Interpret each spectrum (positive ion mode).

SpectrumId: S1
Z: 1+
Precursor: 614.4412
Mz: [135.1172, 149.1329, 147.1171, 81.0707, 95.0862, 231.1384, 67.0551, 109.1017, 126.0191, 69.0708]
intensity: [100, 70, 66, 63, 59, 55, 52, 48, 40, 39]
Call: Small ions: 147.1171 C11H15+, 126.0191 C5H4NO3+, 109.1017 C8H13+, 95.0862 C7H11+, 81.0707 C6H9+, 69.0708 C5H9+, 67.0551 C5H7+. Elutes at 3284 s.

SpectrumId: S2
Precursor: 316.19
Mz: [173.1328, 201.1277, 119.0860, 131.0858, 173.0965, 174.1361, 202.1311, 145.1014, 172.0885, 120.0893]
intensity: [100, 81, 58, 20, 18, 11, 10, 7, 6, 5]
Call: Small ions: 173.1328 C13H17+, 145.1014 C11H13+, 131.0858 C10H11+, 119.0860 C9H11+. Elutes at 3271 s.

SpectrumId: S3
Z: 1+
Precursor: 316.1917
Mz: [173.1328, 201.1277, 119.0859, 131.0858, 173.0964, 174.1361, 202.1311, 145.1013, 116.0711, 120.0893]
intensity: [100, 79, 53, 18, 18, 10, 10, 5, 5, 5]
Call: Small ions: 173.1328 C13H17+, 145.1013 C11H13+, 131.0858 C10H11+, 119.0859 C9H11+, 116.0711 C5H10NO2+. Elutes at 3312 s.

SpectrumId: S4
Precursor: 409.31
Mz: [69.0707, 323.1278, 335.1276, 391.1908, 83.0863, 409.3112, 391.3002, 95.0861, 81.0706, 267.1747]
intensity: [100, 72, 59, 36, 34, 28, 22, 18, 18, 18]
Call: Small ions: 95.0861 C7H11+, 83.0863 C6H11+, 81.0706 C6H9+, 69.0707 C5H9+. Elutes at 3284 s.

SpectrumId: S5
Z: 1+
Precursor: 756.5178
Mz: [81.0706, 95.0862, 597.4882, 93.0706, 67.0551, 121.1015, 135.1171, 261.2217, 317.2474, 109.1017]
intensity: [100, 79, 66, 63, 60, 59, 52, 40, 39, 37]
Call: Small ions: 121.1015 C9H13+, 109.1017 C8H13+, 95.0862 C7H11+, 93.0706 C7H9+, 81.0706 C6H9+, 67.0551 C5H7+. Elutes at 3278 s.

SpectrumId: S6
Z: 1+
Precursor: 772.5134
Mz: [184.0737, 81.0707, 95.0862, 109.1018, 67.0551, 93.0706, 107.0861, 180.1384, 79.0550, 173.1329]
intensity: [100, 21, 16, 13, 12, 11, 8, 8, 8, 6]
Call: Small ions: 173.1329 C13H17+, 109.1018 C8H13+, 107.0861 C8H11+, 95.0862 C7H11+, 93.0706 C7H9+, 81.0707 C6H9+, 79.0550 C6H7+, 67.0551 C5H7+. Elutes at 3318 s.

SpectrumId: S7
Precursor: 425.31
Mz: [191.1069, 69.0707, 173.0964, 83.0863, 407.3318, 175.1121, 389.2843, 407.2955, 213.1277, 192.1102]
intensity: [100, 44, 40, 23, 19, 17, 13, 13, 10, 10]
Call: Small ions: 83.0863 C6H11+, 69.0707 C5H9+. Elutes at 3279 s.

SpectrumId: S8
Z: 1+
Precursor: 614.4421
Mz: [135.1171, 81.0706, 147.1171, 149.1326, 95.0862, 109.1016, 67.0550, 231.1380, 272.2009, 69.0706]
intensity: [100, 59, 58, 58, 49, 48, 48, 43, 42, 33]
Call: Small ions: 147.1171 C11H15+, 109.1016 C8H13+, 95.0862 C7H11+, 81.0706 C6H9+, 69.0706 C5H9+, 67.0550 C5H7+. Elutes at 3263 s.

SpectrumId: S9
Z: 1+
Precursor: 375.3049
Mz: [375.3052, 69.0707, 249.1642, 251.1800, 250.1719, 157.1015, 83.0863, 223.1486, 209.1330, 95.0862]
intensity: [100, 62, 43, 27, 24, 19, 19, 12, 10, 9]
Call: Small ions: 157.1015 C12H13+, 95.0862 C7H11+, 83.0863 C6H11+, 69.0707 C5H9+. Elutes at 3320 s.

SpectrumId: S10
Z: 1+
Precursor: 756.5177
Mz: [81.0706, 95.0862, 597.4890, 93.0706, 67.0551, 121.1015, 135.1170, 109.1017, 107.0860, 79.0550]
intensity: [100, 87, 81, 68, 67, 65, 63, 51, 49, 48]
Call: Small ions: 121.1015 C9H13+, 109.1017 C8H13+, 107.0860 C8H11+, 95.0862 C7H11+, 93.0706 C7H9+, 81.0706 C6H9+, 79.0550 C6H7+, 67.0551 C5H7+. Elutes at 3319 s.

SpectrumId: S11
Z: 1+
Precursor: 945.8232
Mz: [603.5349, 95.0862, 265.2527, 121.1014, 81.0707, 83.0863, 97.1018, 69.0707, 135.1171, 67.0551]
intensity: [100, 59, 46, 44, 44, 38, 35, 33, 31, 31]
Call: Small ions: 121.1014 C9H13+, 97.1018 C7H13+, 95.0862 C7H11+, 83.0863 C6H11+, 81.0707 C6H9+, 69.0707 C5H9+, 67.0551 C5H7+. Elutes at 3280 s.

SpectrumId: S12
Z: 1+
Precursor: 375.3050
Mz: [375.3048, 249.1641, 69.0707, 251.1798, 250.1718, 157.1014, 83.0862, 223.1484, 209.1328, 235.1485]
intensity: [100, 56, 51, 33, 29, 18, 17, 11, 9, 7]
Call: Small ions: 157.1014 C12H13+, 83.0862 C6H11+, 69.0707 C5H9+. Elutes at 3279 s.

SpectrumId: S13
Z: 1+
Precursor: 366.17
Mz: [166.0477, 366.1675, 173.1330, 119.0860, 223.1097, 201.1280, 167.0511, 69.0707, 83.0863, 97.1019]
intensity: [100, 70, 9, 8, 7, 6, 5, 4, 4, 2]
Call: Small ions: 173.1330 C13H17+, 119.0860 C9H11+. Elutes at 3266 s.

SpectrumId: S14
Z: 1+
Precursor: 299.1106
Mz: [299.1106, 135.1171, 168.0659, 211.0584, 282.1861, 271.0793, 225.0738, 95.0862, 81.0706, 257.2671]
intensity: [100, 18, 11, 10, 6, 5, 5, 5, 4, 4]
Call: Small ions: 95.0862 C7H11+, 81.0706 C6H9+. Elutes at 3307 s.

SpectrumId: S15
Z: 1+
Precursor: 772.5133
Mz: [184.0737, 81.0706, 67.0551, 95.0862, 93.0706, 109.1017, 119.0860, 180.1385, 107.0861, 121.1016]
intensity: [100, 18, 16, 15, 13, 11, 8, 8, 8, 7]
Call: Small ions: 121.1016 C9H13+, 119.0860 C9H11+, 109.1017 C8H13+, 107.0861 C8H11+, 95.0862 C7H11+, 93.0706 C7H9+, 81.0706 C6H9+, 67.0551 C5H7+. Elutes at 3276 s.

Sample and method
Species: Aspergillus aculeatus
Mass spectrometer: Q Exactive
Study: FAC-MS A terreus
